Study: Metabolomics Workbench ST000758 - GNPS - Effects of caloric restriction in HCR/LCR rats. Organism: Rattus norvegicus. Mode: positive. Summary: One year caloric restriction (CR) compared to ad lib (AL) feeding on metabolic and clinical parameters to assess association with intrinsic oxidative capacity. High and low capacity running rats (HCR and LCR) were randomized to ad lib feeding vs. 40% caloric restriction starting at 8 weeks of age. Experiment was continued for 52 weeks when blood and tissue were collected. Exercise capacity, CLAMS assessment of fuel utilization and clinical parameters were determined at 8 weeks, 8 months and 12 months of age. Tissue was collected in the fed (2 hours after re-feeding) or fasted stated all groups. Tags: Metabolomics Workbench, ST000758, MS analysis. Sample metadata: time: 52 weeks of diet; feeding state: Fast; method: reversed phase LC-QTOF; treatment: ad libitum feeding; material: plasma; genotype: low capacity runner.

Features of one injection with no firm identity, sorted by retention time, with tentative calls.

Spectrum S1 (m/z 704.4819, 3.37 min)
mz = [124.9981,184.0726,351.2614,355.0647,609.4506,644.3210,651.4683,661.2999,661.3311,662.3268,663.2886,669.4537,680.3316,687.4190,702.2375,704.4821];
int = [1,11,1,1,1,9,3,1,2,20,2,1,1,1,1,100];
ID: Tentative composition C37H71NO9P+. A better scan would help confirm this.

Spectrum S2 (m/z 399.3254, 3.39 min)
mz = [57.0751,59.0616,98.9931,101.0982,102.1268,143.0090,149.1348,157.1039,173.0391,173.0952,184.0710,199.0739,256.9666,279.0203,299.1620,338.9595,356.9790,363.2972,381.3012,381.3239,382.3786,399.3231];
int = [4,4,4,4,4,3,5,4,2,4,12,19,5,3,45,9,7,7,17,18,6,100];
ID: By mass alone: 102.1268 C6H16N+, 59.0616 C2H7N2+. Formula: undetermined. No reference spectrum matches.

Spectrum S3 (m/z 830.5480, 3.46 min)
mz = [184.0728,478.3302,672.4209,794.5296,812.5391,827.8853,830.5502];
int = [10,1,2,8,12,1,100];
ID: Mass differences fit H2O to 812.5391, 2 H2O to 794.5296. Formula: undetermined. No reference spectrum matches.
